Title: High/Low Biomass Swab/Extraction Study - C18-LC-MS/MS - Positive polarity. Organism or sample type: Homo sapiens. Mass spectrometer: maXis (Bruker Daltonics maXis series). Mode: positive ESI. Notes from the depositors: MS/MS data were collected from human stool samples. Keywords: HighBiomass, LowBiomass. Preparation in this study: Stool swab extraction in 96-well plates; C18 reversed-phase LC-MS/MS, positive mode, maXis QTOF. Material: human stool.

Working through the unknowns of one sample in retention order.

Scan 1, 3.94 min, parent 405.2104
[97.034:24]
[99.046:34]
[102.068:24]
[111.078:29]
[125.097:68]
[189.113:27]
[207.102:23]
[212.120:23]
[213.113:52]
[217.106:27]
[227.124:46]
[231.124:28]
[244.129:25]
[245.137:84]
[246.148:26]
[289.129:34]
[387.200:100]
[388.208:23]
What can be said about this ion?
Neutral losses: H2O to 387.200. Low-mass fragments fit 125.097 C8H13O+, 99.046 C5H7O2+.

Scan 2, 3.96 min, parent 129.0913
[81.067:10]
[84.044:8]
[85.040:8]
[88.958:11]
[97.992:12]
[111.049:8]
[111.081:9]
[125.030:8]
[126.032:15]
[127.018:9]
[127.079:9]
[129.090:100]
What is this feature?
Likely formula C7H12O2 ([M+H]+, ion C7H13O2+).

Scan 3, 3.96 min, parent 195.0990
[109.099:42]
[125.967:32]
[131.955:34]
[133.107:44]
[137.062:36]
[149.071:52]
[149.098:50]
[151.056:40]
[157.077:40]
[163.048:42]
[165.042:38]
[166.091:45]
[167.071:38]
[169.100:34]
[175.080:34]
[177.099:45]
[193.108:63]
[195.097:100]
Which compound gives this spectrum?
Composition C9H16NaO3+; not identified further. Another ion of the same compound would help confirm this. Some main peaks are unassigned, so the spectrum may be mixed.

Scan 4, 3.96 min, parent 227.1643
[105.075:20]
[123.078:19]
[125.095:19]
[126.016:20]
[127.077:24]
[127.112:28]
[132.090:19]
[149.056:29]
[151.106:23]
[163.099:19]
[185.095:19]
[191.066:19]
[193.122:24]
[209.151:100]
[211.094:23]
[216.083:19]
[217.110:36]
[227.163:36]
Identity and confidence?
Composition C13H23O3+; not identified further. This scan alone may not settle the call. Some main peaks are unassigned, so the spectrum may be mixed.

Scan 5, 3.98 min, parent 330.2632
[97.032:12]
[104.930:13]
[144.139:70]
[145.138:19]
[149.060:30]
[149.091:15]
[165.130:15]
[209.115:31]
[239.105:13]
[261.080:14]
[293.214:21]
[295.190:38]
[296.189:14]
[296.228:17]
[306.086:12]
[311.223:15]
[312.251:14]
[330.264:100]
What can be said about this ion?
Tentative composition C18H36NO4+. Some main peaks are unassigned, so the spectrum may be mixed.

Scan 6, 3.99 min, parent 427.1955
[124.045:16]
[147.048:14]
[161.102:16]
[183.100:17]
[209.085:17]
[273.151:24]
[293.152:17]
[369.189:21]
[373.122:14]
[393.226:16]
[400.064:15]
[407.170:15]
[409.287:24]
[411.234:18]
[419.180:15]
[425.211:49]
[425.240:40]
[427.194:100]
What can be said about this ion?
Composition C19H32NaO9+; not identified further. Another ion of the same compound would help confirm this. Some main peaks are unassigned, so the spectrum may be mixed.

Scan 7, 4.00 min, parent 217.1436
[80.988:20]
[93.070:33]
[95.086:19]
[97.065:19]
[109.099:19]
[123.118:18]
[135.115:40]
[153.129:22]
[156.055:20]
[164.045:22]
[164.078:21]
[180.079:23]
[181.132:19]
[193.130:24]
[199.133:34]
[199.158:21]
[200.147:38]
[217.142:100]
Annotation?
Tentative composition C11H21O4+. Some main peaks are unassigned, so the spectrum may be mixed.

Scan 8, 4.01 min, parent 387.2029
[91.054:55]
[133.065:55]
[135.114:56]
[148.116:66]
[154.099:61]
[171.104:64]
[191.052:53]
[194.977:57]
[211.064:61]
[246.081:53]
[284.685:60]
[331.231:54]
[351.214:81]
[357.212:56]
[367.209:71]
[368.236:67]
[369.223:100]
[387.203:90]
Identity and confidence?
Tentative composition C19H31O8+. Another ion of the same compound would help confirm this. Some main peaks are unassigned, so the spectrum may be mixed.
